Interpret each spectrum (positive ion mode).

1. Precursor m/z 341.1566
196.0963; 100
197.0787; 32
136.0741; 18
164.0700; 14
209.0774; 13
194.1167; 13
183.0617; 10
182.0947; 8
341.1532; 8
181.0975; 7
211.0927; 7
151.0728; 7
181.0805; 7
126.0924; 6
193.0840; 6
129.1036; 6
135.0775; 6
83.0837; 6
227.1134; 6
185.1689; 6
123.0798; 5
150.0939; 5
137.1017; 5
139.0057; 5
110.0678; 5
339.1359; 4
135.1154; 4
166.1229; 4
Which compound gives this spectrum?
Ion formula probably C15H26NaO7+. The call may need more than this one scan. Much of the strong signal is not assigned to this ion. Retention time: 3.7 min.

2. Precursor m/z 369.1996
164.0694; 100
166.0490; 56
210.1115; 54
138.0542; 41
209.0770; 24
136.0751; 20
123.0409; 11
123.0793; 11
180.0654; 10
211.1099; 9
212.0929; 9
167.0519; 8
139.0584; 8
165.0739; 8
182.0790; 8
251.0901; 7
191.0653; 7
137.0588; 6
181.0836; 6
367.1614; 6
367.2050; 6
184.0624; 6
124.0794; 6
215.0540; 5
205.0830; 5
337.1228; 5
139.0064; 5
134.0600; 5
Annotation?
Small ions: 138.0542 C7H8NO2+, 136.0751 C8H10NO+. Commonly read as 136.0751 (tyrosine immonium), though other structures fit. Retention time: 4.0 min.

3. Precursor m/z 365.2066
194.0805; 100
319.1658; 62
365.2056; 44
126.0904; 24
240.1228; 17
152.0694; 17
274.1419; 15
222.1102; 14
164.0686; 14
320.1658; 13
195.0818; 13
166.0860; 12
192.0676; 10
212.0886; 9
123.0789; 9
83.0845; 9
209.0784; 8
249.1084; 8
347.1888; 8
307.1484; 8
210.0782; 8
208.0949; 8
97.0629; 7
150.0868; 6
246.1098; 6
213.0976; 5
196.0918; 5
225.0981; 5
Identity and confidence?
Mass differences fit C3H9NO2 to 274.1419. Small ions: 152.0694 C8H10NO2+, 126.0904 C7H12NO+, 83.0845 C6H11+. Retention time: 4.3 min.

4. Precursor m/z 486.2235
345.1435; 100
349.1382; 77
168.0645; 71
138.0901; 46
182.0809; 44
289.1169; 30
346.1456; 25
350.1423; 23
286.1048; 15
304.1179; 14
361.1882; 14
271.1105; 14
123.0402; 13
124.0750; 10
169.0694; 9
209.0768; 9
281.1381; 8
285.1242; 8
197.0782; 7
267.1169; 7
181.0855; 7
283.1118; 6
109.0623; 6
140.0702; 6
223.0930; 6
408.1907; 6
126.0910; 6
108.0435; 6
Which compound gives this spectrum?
Small ions: 168.0645 C8H10NO3+, 140.0702 C7H10NO2+, 126.0910 C7H12NO+, 124.0750 C7H10NO+, 108.0435 C6H6NO+. Retention time: 4.4 min.

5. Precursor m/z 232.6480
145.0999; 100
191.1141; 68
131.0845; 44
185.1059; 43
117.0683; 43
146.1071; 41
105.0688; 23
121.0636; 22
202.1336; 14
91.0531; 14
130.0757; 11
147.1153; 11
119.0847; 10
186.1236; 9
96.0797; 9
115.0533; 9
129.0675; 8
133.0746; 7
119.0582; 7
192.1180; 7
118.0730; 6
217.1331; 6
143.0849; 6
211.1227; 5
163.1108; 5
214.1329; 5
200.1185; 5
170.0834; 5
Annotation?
Not annotated. Retention time: 4.4 min.

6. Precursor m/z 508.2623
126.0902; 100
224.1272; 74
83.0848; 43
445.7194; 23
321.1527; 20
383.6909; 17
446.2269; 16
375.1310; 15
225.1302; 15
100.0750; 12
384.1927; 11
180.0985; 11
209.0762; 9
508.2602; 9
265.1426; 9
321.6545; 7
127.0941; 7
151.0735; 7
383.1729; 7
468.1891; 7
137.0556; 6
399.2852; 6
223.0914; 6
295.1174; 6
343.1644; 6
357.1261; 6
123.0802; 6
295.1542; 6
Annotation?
Small ions: 100.0750 C5H10NO+, 83.0848 C6H11+. Tentative formulas, best first: C23H39N3NaO8+, score 0.14. Retention time: 5.0 min.

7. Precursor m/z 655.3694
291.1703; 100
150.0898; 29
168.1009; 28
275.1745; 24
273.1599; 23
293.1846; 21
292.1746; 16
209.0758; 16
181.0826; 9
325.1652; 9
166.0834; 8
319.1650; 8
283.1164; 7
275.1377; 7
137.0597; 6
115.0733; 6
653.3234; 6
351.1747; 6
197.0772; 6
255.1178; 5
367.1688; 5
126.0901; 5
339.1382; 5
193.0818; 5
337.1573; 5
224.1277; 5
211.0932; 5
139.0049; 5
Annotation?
Likely formula C35H50N4O8 ([M+H]+, ion C35H51N4O8+). Confidence 0.81. Retention time: 5.3 min.
Peak formulas, by exact mass: 351.1747 = C14H27N2O8+ | 293.1846 = C16H25N2O3+ | 291.1703 = C19H21N3+• | 275.1745 = C16H23N2O2+ | 275.1377 = C15H19N2O3+ | 168.1009 = C9H14NO2+ | 150.0898 = C9H12NO+ | 126.0901 = C7H12NO+

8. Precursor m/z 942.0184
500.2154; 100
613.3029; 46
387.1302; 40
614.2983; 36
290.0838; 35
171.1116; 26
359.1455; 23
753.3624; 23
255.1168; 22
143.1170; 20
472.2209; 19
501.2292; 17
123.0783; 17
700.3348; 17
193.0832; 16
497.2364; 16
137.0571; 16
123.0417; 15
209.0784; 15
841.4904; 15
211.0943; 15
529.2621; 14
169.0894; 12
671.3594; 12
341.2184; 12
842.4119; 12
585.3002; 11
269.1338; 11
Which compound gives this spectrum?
Small ions: 171.1116 C8H15N2O2+, 143.1170 C7H15N2O+. Retention time: 6.3 min.

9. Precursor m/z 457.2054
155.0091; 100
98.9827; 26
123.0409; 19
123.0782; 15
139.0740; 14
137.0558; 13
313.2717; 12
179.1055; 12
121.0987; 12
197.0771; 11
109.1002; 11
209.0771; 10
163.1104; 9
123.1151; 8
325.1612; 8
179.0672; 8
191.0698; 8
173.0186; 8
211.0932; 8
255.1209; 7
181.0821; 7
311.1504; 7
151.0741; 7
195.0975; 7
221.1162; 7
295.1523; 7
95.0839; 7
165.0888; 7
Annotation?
Small ions: 163.1104 C11H15O+, 109.1002 C8H13+. Retention time: 6.9 min.

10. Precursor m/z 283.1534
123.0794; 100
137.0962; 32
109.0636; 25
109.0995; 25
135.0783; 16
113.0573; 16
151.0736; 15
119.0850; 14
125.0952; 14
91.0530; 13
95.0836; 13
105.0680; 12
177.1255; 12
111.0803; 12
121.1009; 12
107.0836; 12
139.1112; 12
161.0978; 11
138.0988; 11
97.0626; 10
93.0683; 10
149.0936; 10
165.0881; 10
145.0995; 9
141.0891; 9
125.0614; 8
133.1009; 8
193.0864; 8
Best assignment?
[M+H]+ of C15H22O5, probably artemisinin, CC1CCC2C(C)C(=O)OC3OC4(C)CCC1C32OO4. Confidence 0.70. Retention time: 11.3 min.
Peak formulas, by exact mass: 177.1255 = C12H17O+ | 151.0736 = C9H11O2+ | 145.0995 = C11H13+ | 141.0891 = C8H13O2+ | 139.1112 = C9H15O+ | 133.1009 = C10H13+ | 125.0952 = C8H13O+ | 121.1009 = C9H13+ | 119.0850 = C9H11+ | 111.0803 = C7H11O+ | 109.0995 = C8H13+ | 109.0636 = C7H9O+ | 93.0683 = C7H9+ | 91.0530 = C7H7+
Chance of each structure for C15H22O5 [M+H]+: artemisinin, CC1CCC2C(C)C(=O)OC3OC4(C)CCC1C32OO4 0.70 | CC1CCC2CC(=O)OC3(C)OC4(C)CCC1C23OO4 0.05 | CC1CCC23OOC(C)(O2)C2OC3(C1)C(C)C(=O)C2C 0.04 | CC1COC2OC3(C)CCC4C(C)C(=O)CC1C24OO3 0.03 | something else 0.18

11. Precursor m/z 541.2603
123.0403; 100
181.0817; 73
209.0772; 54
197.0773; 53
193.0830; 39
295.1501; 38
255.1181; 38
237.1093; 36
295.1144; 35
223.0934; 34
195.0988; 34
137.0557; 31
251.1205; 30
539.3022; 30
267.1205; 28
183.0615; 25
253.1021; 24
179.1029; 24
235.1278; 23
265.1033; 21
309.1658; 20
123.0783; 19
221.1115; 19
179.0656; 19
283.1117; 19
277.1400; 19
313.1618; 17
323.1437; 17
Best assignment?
Unassigned. Retention time: 12.6 min.

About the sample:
Species named by the depositors: Homo sapiens
Instrument: maXis
Method: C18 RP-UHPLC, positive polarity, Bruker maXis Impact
Extract: ethanol
Dataset: CIAO C18-LC-MS/MS Positive Polarity
